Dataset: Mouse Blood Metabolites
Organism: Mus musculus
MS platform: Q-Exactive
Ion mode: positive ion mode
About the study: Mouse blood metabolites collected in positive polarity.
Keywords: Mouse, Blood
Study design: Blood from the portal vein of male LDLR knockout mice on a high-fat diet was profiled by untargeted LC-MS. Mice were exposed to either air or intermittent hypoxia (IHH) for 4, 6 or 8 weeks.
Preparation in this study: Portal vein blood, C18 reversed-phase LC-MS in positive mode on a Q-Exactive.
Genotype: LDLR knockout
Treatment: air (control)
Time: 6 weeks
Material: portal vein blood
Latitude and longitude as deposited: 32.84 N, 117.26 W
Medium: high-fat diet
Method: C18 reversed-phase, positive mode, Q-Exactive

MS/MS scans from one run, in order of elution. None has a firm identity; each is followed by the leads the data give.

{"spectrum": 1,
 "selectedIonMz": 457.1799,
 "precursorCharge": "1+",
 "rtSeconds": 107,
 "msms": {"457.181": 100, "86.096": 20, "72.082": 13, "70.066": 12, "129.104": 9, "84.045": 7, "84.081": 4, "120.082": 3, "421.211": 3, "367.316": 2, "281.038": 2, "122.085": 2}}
Low-mass fragments fit 120.082 C8H10N+, 86.096 C5H12N+, 84.081 C5H10N+, 84.045 C4H6NO+, 72.082 C4H10N+, 70.066 C4H8N+.

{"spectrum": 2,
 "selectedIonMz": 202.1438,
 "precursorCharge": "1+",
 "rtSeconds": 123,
 "msms": {"184.133": [100, "C10H18NO2+ (H2O lost)"], "121.101": [40, "C9H13+ (CH7NO3 lost)"], "84.960": 40, "162.007": 37, "139.112": [31, "C9H15O+ (CH5NO2 lost)"], "138.128": [26, "C9H16N+ (CH2O2 + H2O lost)"], "156.139": [18, "C9H18NO+ (CH2O2 lost)"], "60.045": [16, "C2H6NO+"], "185.139": 15, "149.098": 13, "69.071": [11, "C5H9+"], "129.140": 10, "93.071": [10, "C7H9+"], "81.071": [9, "C6H9+"], "97.102": [9, "C7H13+"], "143.999": 9, "142.161": 8, "112.113": [5, "C7H14N+ (C3H6O3 lost)"], "102.971": 5, "180.020": 5, "84.045": [5, "C4H6NO+"], "185.122": 4, "95.086": [4, "C7H11+"], "159.094": 4, "71.086": 4, "107.086": 4, "138.056": 4, "85.029": 4}}
C10H20NO3+; most likely C10H19NO3 as [M+H]+. No structure assigned. (p = 0.76)

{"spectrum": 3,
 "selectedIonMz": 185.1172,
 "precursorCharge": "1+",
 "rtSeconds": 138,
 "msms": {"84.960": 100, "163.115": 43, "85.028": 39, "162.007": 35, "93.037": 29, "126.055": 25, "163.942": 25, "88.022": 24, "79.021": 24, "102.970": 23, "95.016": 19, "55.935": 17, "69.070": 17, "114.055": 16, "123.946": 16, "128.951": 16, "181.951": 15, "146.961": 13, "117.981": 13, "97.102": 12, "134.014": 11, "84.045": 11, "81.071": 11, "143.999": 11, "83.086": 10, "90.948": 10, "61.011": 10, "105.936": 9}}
Ion formula probably C10H17O3+. This spectrum alone may not be enough to confirm it. Much of the strong signal is not assigned to this ion.

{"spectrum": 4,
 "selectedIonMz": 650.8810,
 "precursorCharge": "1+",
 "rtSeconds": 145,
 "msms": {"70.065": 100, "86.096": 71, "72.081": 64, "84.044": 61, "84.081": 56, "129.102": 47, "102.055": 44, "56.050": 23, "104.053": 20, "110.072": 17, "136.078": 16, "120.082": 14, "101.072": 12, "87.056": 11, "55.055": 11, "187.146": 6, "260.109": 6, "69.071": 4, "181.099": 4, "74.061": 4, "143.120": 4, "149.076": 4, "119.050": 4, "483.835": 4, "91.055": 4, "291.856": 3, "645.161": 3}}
Low-mass fragments fit 102.055 C4H8NO2+, 101.072 C4H9N2O+, 87.056 C3H7N2O+, 86.096 C5H12N+, 84.081 C5H10N+, 84.044 C4H6NO+, 72.081 C4H10N+, 70.065 C4H8N+, 56.050 C3H6N+, 55.055 C4H7+.

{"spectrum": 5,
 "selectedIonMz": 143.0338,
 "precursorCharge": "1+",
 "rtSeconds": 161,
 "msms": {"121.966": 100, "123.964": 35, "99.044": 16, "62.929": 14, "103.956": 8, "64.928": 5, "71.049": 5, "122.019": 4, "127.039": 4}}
Ion formula probably C6H7O4+. This spectrum alone may not be enough to confirm it. Much of the strong signal is not assigned to this ion.

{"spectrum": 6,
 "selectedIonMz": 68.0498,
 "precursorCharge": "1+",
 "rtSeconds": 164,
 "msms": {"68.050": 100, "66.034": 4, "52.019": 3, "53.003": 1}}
C4H6N+; most likely C4H5N as [M+H]+. No structure assigned.

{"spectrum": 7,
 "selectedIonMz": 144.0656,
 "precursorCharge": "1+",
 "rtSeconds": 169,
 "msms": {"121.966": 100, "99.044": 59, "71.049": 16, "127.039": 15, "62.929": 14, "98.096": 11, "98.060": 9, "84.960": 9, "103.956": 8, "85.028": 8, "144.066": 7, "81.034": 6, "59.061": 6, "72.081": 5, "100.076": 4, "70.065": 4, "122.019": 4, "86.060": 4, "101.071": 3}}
The ion is C6H10NO3+. Much of the strong signal is not assigned to this ion.

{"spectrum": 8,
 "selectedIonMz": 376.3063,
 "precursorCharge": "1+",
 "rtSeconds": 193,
 "msms": {"135.117": [100, "C10H15+"], "151.097": [50, "C6H15O4+"], "191.179": [35, "C14H23+"], "89.060": 33, "95.085": [32, "C7H11+"], "121.101": [28, "C9H13+"], "107.086": [25, "C8H11+"], "109.101": [22, "C8H13+"], "153.127": [19, "C10H17O+"], "83.086": [19, "C6H11+"], "133.086": 16, "136.122": 13, "93.070": [11, "C7H9+"], "149.135": 10, "97.065": [10, "C6H9O+"], "57.070": [10, "C4H9+"], "69.071": [8, "C5H9+"], "209.194": 7, "125.098": 6, "192.186": 5, "111.082": [5, "C7H11O+"], "81.071": [5, "C6H9+"], "59.050": [5, "C3H7O+"], "123.118": 4, "119.087": 4, "96.089": 3}}
C20H42NO5+; most likely C20H38O5 as [M+NH4]+. No structure assigned. (p = 0.89)

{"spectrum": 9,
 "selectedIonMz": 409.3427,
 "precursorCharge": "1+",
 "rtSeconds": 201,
 "msms": {"357.286": 100, "374.305": [72, "C24H40NO2+ (H2O + NH3 lost)"], "356.294": [52, "C24H38NO+ (2 H2O + NH3 lost)"], "81.070": [50, "C6H9+"], "95.086": [35, "C7H11+"], "121.103": 33, "339.274": 31, "358.290": 27, "375.305": 27, "135.119": 23, "107.087": [23, "C8H11+"], "392.326": 22, "119.087": [20, "C9H11+"], "109.102": [20, "C8H13+"], "67.055": [20, "C5H7+"], "93.071": [20, "C7H9+"], "149.134": 17, "147.118": 11, "105.071": [11, "C8H9+"], "145.103": 9, "133.103": 9, "161.134": 8, "55.055": [8, "C4H7+"], "86.097": [8, "C5H12N+"], "123.118": [8, "C9H15+"], "131.087": 8, "69.070": [7, "C5H9+"], "175.149": [7, "C13H19+"]}}
Ion formula probably C24H45N2O3+. (p = 0.81)

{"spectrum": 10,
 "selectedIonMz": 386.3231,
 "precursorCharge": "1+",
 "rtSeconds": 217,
 "msms": {"85.028": [100, "C4H5O2+"], "386.326": [43, "C22H44NO4+ (precursor)"], "60.081": [12, "C3H10N+"], "327.252": [5, "C19H35O4+ (C3H9N lost)"], "86.032": 5, "144.102": 3}}
Ion formula probably C22H44NO4+. (p = 0.80)

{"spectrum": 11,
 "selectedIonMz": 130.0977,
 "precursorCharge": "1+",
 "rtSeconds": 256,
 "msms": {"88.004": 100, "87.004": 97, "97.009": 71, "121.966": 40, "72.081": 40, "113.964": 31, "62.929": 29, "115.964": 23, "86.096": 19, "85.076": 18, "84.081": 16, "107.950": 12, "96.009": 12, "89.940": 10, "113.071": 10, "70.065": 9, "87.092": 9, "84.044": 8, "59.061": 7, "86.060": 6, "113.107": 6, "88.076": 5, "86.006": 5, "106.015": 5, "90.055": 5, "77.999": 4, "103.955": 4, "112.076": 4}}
Ion formula probably C5H12N3O+. Much of the strong signal is not assigned to this ion.

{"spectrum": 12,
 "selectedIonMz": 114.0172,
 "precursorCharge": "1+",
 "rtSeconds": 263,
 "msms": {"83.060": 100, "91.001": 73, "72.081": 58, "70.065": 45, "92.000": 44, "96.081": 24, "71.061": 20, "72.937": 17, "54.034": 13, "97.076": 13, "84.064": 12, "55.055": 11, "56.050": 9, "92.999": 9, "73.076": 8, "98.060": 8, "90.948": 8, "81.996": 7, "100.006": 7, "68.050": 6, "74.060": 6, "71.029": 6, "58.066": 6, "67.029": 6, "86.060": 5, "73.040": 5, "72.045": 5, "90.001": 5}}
Low-mass fragments fit 54.034 C3H4N+.

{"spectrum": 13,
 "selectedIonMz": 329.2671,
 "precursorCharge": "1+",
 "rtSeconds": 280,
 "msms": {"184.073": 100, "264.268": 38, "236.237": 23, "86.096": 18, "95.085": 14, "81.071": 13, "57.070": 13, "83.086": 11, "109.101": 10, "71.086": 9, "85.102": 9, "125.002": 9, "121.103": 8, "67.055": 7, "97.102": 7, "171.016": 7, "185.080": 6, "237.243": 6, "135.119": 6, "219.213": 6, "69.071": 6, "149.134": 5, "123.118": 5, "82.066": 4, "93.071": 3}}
Low-mass fragments fit 109.101 C8H13+, 97.102 C7H13+, 95.085 C7H11+, 86.096 C5H12N+, 85.102 C6H13+, 83.086 C6H11+, 81.071 C6H9+, 71.086 C5H11+, 69.071 C5H9+, 67.055 C5H7+, 57.070 C4H9+.

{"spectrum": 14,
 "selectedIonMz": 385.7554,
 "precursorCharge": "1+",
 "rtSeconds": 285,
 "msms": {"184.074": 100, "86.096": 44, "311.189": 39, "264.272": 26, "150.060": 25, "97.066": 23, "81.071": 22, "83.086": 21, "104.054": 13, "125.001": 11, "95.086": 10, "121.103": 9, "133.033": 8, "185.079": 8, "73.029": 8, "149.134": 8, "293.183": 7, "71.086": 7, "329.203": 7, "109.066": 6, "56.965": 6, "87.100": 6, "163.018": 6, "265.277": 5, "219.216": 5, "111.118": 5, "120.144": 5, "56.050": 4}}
Low-mass fragments fit 111.118 C8H15+, 109.066 C7H9O+, 97.066 C6H9O+, 95.086 C7H11+, 86.096 C5H12N+, 83.086 C6H11+, 81.071 C6H9+, 73.029 C3H5O2+, 71.086 C5H11+.

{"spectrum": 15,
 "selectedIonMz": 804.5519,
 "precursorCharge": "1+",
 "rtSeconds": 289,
 "msms": {"146.982": [100, "C2H5NaO4P+"], "86.096": [58, "C5H12N+"], "184.073": 54, "621.485": 18, "623.496": 9, "622.487": 9, "95.086": [8, "C7H11+"], "81.070": [6, "C6H9+"], "313.273": [5, "C19H37O3+"], "745.476": [5, "C41H71NaO8P+ (C3H9N lost)"], "71.073": 5, "57.070": [4, "C4H9+"], "71.086": [4, "C5H11+"], "67.055": [4, "C5H7+"], "85.102": 4, "109.102": 3, "746.497": 3, "83.086": 3, "69.071": 3, "93.071": 3, "119.087": 3, "125.002": 3, "91.055": 3}}
C44H80NNaO8P+; most likely C44H80NO8P as [M+Na]+. No structure assigned. Class: Glycerophospholipids. (p = 0.76)

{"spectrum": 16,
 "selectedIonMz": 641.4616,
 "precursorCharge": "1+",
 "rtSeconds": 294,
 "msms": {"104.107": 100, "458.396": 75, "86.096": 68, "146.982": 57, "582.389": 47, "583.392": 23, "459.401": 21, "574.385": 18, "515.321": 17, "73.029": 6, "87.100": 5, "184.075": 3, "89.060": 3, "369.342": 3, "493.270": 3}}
Precursor loses C3H9N to 582.389. Low-mass fragments fit 104.107 C5H14NO+, 86.096 C5H12N+, 73.029 C3H5O2+.

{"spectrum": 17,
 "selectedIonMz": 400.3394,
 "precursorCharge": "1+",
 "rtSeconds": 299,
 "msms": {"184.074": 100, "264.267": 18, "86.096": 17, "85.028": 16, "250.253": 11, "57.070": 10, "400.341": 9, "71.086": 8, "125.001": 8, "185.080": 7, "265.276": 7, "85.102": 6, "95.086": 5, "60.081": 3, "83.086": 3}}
Low-mass fragments fit 86.096 C5H12N+, 85.102 C6H13+, 85.028 C4H5O2+, 71.086 C5H11+, 57.070 C4H9+.

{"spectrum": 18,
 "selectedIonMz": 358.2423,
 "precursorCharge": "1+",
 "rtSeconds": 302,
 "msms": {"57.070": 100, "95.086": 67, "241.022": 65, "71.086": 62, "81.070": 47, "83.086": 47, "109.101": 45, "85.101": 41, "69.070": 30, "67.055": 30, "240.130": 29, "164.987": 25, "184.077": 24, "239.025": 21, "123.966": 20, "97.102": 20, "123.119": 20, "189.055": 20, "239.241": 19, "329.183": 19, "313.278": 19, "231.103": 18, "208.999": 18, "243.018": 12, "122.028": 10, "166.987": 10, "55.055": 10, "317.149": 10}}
Low-mass fragments fit 109.101 C8H13+, 97.102 C7H13+, 95.086 C7H11+, 85.101 C6H13+, 83.086 C6H11+, 81.070 C6H9+, 71.086 C5H11+, 69.070 C5H9+, 67.055 C5H7+, 57.070 C4H9+, 55.055 C4H7+.

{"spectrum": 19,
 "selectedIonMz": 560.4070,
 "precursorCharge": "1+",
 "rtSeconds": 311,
 "msms": {"104.107": [100, "C5H14NO+"], "501.332": [47, "C25H51NaO6P+ (C3H9N lost)"], "86.096": [19, "C5H12N+"], "502.335": 16, "560.414": 15, "146.982": [8, "C2H5NaO4P+"], "105.111": 5, "184.076": 4, "59.050": 3}}
Likely the lipid LPC O-20:0 (C28H60NO6P, [M+Na]+). (p = 0.78)
